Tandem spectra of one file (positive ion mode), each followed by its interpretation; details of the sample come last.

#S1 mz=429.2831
81.0705 | 13 = C6H9+; 89.0603 | 12 = C4H9O2+; 93.0703 | 11 = C7H9+; 95.0859 | 12 = C7H11+; 99.0454 | 14
105.0701 | 12 = C8H9+; 107.0858 | 15 = C8H11+; 121.1014 | 11 = C9H13+; 125.0965 | 16 = C8H13O+; 133.0649 | 145 = C9H9O+
134.0682 | 13; 387.2352 | 94 = C18H36NaO7+; 388.2382 | 21; 429.2823 | 999 = C21H42NaO7+ (precursor)
Result: Tentatively C=CCOCC(C)OCC(C)OCC(C)OCC(C)OCC(C)OCC(C)O (C21H42O7, [M+Na]+). Another ion of the same compound would help confirm this. Confidence 0.53. It comes off at 4.6 min.

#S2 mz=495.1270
89.0602 | 21 = C4H9O2+; 93.0704 | 19 = C7H9+; 95.0861 | 18 = C7H11+; 99.0444 | 18 = C5H7O2+; 107.0858 | 21 = C8H11+
109.0650 | 14 = C7H9O+; 109.1012 | 15 = C8H13+; 119.0858 | 16 = C9H11+; 125.0965 | 15 = C8H13O+; 149.0978 | 25
171.1380 | 42; 347.1098 | 104 = C16H20NaO7+; 348.1140 | 18; 495.1261 | 999 = C24H24NaO10+ (precursor)
Result: Ion C24H24NaO10+, likely [M+Na]+ of C24H24O10; structure open. Another ion of the same compound would help confirm this. Confidence 0.71. It comes off at 4.6 min.

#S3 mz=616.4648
81.0704 | 74 = C6H9+; 89.0603 | 128 = C4H9O2+; 97.1015 | 71 = C7H13+; 99.0810 | 89 = C6H11O+; 107.0859 | 87 = C8H11+
115.0757 | 198 = C6H11O2+; 117.0913 | 999 = C6H13O2+; 118.0946 | 75; 123.0806 | 76 = C8H11O+; 125.0963 | 106 = C8H13O+
133.0859 | 95; 175.1328 | 361 = C9H19O3+; 227.1311 | 119 = C15H17NO+•; 233.1743 | 148 = C12H25O4+
Result: Tentatively PPG (10), CC(O)COC(C)COC(C)COC(C)COC(C)COC(C)COC(C)COC(C)COC(C)COC(C)CO (C30H62O11, [M+NH4]+). Confidence 0.67. It comes off at 4.6 min.
Chance of each structure for C30H62O11 [M+NH4]+: 67% PPG (10), CC(O)COC(C)COC(C)COC(C)COC(C)COC(C)COC(C)COC(C)COC(C)COC(C)CO | 7% CC(O)COC(C)COC(C)COC(C)COC(C)COCC(C)OCC(C)OCC(C)OCC(C)OCC(C)O | 26% not listed

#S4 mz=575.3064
83.0861 | 310 = C6H11+; 97.1017 | 287 = C7H13+; 111.0808 | 230 = C7H11O+; 125.0963 | 478 = C8H13O+; 139.0755 | 162 = C8H11O2+
175.0966 | 321 = C8H15O4+; 189.1120 | 458 = C9H17O4+; 213.1120 | 564 = C11H17O4+; 227.1277 | 999 = C12H19O4+; 369.1904 | 185 = C19H29O7+
383.2064 | 219 = C20H31O7+; 387.2009 | 311 = C19H31O8+; 401.2167 | 264 = C20H33O8+; 539.2842 | 202 = C28H43O10+
Result: Tentative composition C28H47O12+. It comes off at 4.6 min.

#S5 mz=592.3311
83.0861 | 190 = C6H11+; 97.1017 | 190 = C7H13+; 125.0962 | 338 = C8H13O+; 175.0965 | 229 = C8H15O4+; 189.1121 | 409 = C9H17O4+
213.1121 | 462 = C11H17O4+; 227.1277 | 999 = C12H19O4+; 369.1906 | 172 = C19H29O7+; 383.2063 | 195 = C20H31O7+; 387.2006 | 357 = C19H31O8+
401.2166 | 264 = C20H33O8+; 415.2330 | 145 = C21H35O8+; 539.2845 | 194 = C28H43O10+; 557.2945 | 205 = C28H45O11+
Result: Tentative composition C28H50NO12+. It comes off at 4.6 min.

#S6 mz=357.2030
81.0705 | 69 = C6H9+; 93.0705 | 58 = C7H9+; 95.0860 | 75 = C7H11+; 107.0858 | 60 = C8H11+; 109.1014 | 79 = C8H13+
125.0963 | 50 = C8H13O+; 133.1014 | 52; 149.0962 | 61 = C10H13O+; 151.0753 | 121 = C9H11O2+; 240.2320 | 163
253.1949 | 136 = C19H25+; 254.2476 | 93; 299.2000 | 81 = C20H27O2+; 357.2029 | 999 = C20H30NaO4+ (precursor)
Result: Ion C20H30NaO4+, likely [M+Na]+ of C20H30O4; structure open. Another ion of the same compound would help confirm this. Confidence 0.87. It comes off at 4.6 min.

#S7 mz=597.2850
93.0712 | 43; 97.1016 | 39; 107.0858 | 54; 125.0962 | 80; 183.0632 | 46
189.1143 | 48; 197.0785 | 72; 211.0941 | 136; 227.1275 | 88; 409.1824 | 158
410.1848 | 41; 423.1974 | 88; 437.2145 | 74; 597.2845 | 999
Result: Low-mass fragments fit 125.0962 C8H13O+, 107.0858 C8H11+, 97.1016 C7H13+. It comes off at 4.6 min.

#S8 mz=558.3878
89.0603 | 127 = C4H9O2+; 133.0860 | 79; 171.1380 | 999 = C10H19O2+; 172.1413 | 129
Result: Tentative composition C26H56NO11+. A better scan would help confirm this. Confidence 0.70. It comes off at 4.6 min.
Chance of each structure for C26H52O11 [M+NH4]+: 46% CCCCCCCC(=O)OCCOCCOCCOCCOCCOCCOCCOCCOCCO | 3% CCCCC(CC)C(=O)OCCOCCOCCOCCOCCOCCOCCOCCOCCO | 51% not listed

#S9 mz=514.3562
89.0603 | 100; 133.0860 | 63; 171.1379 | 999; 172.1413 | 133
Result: Low-mass fragments fit 89.0603 C4H9O2+. It comes off at 4.6 min.

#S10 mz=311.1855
91.0547 | 60 = C7H7+; 95.0860 | 50 = C7H11+; 98.9846 | 103; 149.0233 | 71 = C8H5O3+; 151.0753 | 324 = C9H11O2+
153.0546 | 83 = C8H9O3+; 181.0495 | 57 = C9H9O4+; 209.1171 | 999 = C12H17O3+; 210.1204 | 174; 237.1119 | 825 = C13H17O4+
238.1152 | 149; 255.1224 | 186 = C13H19O5+; 293.1743 | 71 = C17H25O4+; 311.1845 | 63 = C17H27O5+ (precursor)
Result: Ion C17H27O5+, likely [M+H]+ of C17H26O5; structure open. A better scan would help confirm this. Confidence 0.83. It comes off at 4.6 min.

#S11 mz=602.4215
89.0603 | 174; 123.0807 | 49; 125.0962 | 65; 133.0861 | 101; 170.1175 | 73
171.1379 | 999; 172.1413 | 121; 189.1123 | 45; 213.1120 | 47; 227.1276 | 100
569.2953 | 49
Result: Low-mass fragments fit 125.0962 C8H13O+, 89.0603 C4H9O2+. Often a marker: 89.0603 (polyethylene glycol unit); isomers are possible. It comes off at 4.6 min.

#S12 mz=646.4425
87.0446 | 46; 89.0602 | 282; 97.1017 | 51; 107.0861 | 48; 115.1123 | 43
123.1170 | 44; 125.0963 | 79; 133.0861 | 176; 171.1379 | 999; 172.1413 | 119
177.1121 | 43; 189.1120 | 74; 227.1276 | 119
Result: Tentative formulas, best first: C34H65NO8P+ 0.38. Low-mass fragments fit 125.0963 C8H13O+, 97.1017 C7H13+, 89.0602 C4H9O2+. Often a marker: 89.0602 (polyethylene glycol unit); isomers are possible. It comes off at 4.6 min.

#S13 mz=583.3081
83.0860 | 32 = C6H11+; 97.1017 | 51 = C7H13+; 125.0961 | 71 = C8H13O+; 183.0994 | 45 = C8H16NaO3+; 189.1120 | 44 = C9H17O4+
197.0783 | 39 = C8H14NaO4+; 211.0941 | 73 = C9H16NaO4+; 213.1116 | 39 = C11H17O4+; 227.1277 | 78 = C12H19O4+; 395.2034 | 143 = C19H32NaO7+
396.2061 | 34; 409.2197 | 80 = C20H34NaO7+; 423.1967 | 52; 583.3082 | 999 = C28H48NaO11+ (precursor)
Result: Tentative composition C28H48NaO11+. Confidence 0.57. It comes off at 4.6 min.

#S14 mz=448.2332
81.0341 | 43 = C5H5O+; 111.0443 | 42 = C6H7O2+; 133.0649 | 999 = C9H9O+; 134.0682 | 117; 151.0754 | 49 = C9H11O2+
279.1225 | 68 = C15H19O5+; 297.1330 | 314 = C15H21O6+; 298.1364 | 57
Result: Ion C24H34NO7+, likely [M+NH4]+ of C24H30O7; structure open. Confidence 0.90. It comes off at 4.7 min.

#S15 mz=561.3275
83.0861 | 555 = C6H11+; 97.1016 | 598 = C7H13+; 111.0807 | 300 = C7H11O+; 125.0962 | 999 = C8H13O+; 175.0965 | 561 = C8H15O4+
189.1120 | 897 = C9H17O4+; 213.1119 | 467 = C11H17O4+; 227.1276 | 885 = C12H19O4+; 245.1379 | 310 = C12H21O5+; 355.2112 | 369 = C19H31O6+
373.2216 | 413 = C19H33O7+; 387.2375 | 267 = C20H35O7+; 401.2168 | 276 = C20H33O8+; 525.3053 | 302 = C28H45O9+
Result: Tentative composition C28H49O11+. It comes off at 4.7 min.

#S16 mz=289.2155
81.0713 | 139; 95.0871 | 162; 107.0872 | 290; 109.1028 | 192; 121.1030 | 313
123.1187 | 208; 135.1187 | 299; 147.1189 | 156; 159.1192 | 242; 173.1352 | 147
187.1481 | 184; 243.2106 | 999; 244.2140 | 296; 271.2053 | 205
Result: Neutral losses: H2O to 271.2053, CH2O2 to 243.2106. It comes off at 4.7 min.

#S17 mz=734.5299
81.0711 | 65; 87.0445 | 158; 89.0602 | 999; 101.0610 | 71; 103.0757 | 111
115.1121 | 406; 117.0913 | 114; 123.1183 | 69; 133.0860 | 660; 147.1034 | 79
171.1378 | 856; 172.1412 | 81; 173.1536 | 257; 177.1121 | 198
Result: Low-mass fragments fit 117.0913 C6H13O2+, 115.1121 C7H15O+, 103.0757 C5H11O2+, 89.0602 C4H9O2+, 87.0445 C4H7O2+. Often a marker: 89.0602 (polyethylene glycol unit); isomers are possible. It comes off at 4.7 min.

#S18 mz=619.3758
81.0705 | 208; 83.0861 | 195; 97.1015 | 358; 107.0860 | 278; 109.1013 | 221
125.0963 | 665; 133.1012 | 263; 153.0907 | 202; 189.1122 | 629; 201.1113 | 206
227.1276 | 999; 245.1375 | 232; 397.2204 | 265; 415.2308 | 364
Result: Low-mass fragments fit 125.0963 C8H13O+, 109.1013 C8H13+, 107.0860 C8H11+, 97.1015 C7H13+, 83.0861 C6H11+, 81.0705 C6H9+. It comes off at 4.7 min.

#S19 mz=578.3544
83.0861 | 489 = C6H11+; 97.1016 | 504 = C7H13+; 125.0962 | 819 = C8H13O+; 175.0965 | 490 = C8H15O4+; 189.1120 | 948 = C9H17O4+
213.1119 | 497 = C11H17O4+; 227.1275 | 999 = C12H19O4+; 245.1377 | 388 = C12H21O5+; 355.2111 | 467 = C19H31O6+; 373.2218 | 601 = C19H33O7+
387.2374 | 345 = C20H35O7+; 401.2162 | 353 = C20H33O8+; 525.3056 | 447 = C28H45O9+; 543.3156 | 407 = C28H47O10+
Result: Tentative composition C28H52NO11+. It comes off at 4.7 min.

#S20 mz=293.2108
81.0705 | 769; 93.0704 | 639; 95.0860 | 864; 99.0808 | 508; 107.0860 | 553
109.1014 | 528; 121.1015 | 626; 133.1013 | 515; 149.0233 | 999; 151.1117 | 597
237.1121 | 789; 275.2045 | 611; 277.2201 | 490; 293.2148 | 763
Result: Low-mass fragments fit 121.1015 C9H13+, 109.1014 C8H13+, 107.0860 C8H11+, 99.0808 C6H11O+, 95.0860 C7H11+, 93.0704 C7H9+, 81.0705 C6H9+. It comes off at 4.7 min.

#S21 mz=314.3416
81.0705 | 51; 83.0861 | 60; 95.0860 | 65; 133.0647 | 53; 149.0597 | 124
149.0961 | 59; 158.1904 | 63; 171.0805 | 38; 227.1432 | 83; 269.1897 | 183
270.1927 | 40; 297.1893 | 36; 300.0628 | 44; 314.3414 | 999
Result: Tentative composition C20H44NO+. A better scan would help confirm this. It comes off at 4.7 min.

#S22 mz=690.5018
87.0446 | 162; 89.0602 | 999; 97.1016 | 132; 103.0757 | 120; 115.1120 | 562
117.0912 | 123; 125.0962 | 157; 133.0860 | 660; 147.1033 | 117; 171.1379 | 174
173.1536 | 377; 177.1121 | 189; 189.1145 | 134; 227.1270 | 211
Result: Low-mass fragments fit 125.0962 C8H13O+, 117.0912 C6H13O2+, 115.1120 C7H15O+, 103.0757 C5H11O2+, 97.1016 C7H13+, 89.0602 C4H9O2+, 87.0446 C4H7O2+. Often a marker: 89.0602 (polyethylene glycol unit); isomers are possible. It comes off at 4.7 min.

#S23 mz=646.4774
87.0446 | 152 = C4H7O2+; 89.0602 | 999 = C4H9O2+; 97.1015 | 125 = C7H13+; 103.0758 | 146 = C5H11O2+; 115.1120 | 519 = C7H15O+
117.0913 | 138 = C6H13O2+; 125.0962 | 187 = C8H13O+; 133.0860 | 695; 147.1013 | 137 = C7H15O3+; 171.1376 | 113 = C10H19O2+
173.1534 | 384 = C10H21O2+; 177.1121 | 163 = C8H17O4+; 189.1122 | 158 = C9H17O4+; 227.1276 | 268 = C12H19O4+
Result: Tentative composition C31H68NO12+. A better scan would help confirm this. Confidence 0.53. It comes off at 4.7 min.
Chance of each structure for C31H64O12 [M+NH4]+: 16% CCCCCCCCCOCCOCCOCCOCCOCCOCCOCCOCCOCCOCCOCCO | 84% not listed

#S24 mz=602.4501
81.0704 | 158 = C6H9+; 87.0446 | 174 = C4H7O2+; 89.0602 | 999 = C4H9O2+; 97.1015 | 208 = C7H13+; 103.0757 | 238 = C5H11O2+
107.0860 | 169 = C8H11+; 115.1120 | 700 = C7H15O+; 117.0913 | 205 = C6H13O2+; 125.0961 | 322 = C8H13O+; 133.0860 | 648
147.1014 | 203 = C7H15O3+; 173.1535 | 477 = C10H21O2+; 189.1121 | 279 = C9H17O4+; 227.1272 | 411 = C12H19O4+
Result: Tentative composition C29H64NO11+. The call may need more than this one scan. Confidence 0.55. It comes off at 4.7 min.

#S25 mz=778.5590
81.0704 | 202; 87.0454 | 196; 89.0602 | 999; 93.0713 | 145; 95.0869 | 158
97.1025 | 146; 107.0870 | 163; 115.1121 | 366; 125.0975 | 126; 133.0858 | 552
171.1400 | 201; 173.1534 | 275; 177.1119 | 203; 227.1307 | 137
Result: Low-mass fragments fit 115.1121 C7H15O+, 89.0602 C4H9O2+, 81.0704 C6H9+. Often a marker: 89.0602 (polyethylene glycol unit); isomers are possible. It comes off at 4.7 min.

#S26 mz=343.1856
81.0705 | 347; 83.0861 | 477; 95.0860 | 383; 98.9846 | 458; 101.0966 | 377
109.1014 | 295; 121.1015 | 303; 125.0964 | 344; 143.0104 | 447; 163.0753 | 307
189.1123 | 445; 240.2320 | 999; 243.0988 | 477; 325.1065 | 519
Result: Low-mass fragments fit 125.0964 C8H13O+, 121.1015 C9H13+, 109.1014 C8H13+, 101.0966 C6H13O+, 95.0860 C7H11+, 83.0861 C6H11+, 81.0705 C6H9+. It comes off at 4.7 min.

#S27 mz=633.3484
89.0602 | 181 = C4H9O2+; 97.1017 | 391 = C7H13+; 107.0859 | 206 = C8H11+; 109.1014 | 253 = C8H13+; 125.0962 | 634 = C8H13O+
133.0862 | 157; 173.1192 | 165; 189.1120 | 601 = C9H17O4+; 227.1276 | 999 = C12H19O4+; 228.1313 | 193
245.1419 | 154; 415.2332 | 229 = C21H35O8+; 427.2324 | 212 = C22H35O8+; 445.2428 | 243 = C22H37O9+
Result: Tentative composition C31H53O13+. Another ion of the same compound would help confirm this. Confidence 0.72. It comes off at 4.7 min.

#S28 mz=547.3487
83.0861 | 192 = C6H11+; 97.1016 | 643 = C7H13+; 107.0859 | 232 = C8H11+; 125.0962 | 999 = C8H13O+; 143.1066 | 208 = C8H15O2+
189.1120 | 768 = C9H17O4+; 217.1432 | 171 = C11H21O4+; 227.1275 | 253 = C12H19O4+; 245.1380 | 234 = C12H21O5+; 359.2426 | 247 = C19H35O6+
369.2268 | 256 = C20H33O6+; 387.2372 | 553 = C20H35O7+; 529.3375 | 159 = C28H49O9+; 547.3500 | 243 = C28H51O10+ (precursor)
Result: Ion C28H51O10+, likely [M+H]+ of C28H50O10; structure open. Confidence 0.85. It comes off at 4.7 min.

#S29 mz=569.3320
81.0705 | 85 = C6H9+; 83.0861 | 131 = C6H11+; 89.0602 | 88 = C4H9O2+; 95.0859 | 77 = C7H11+; 97.1016 | 187 = C7H13+
107.0858 | 133 = C8H11+; 125.0963 | 303 = C8H13O+; 153.0908 | 98 = C9H13O2+; 189.1122 | 183 = C9H17O4+; 227.1274 | 204 = C12H19O4+
230.2475 | 80; 381.2249 | 129 = C19H34NaO6+; 409.2188 | 179 = C20H34NaO7+; 569.3295 | 999 = C28H50NaO10+ (precursor)
Result: Ion C28H50NaO10+, likely [M+Na]+ of C28H50O10; structure open. Another ion of the same compound would help confirm this. Confidence 0.85. It comes off at 4.7 min.

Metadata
Source given for the study: environmental samples
Instrument: Q Exactive
Preparation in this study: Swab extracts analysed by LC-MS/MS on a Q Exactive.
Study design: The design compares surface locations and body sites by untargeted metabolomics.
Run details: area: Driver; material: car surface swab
Dataset: MS Human habitat Group 3
Keywords: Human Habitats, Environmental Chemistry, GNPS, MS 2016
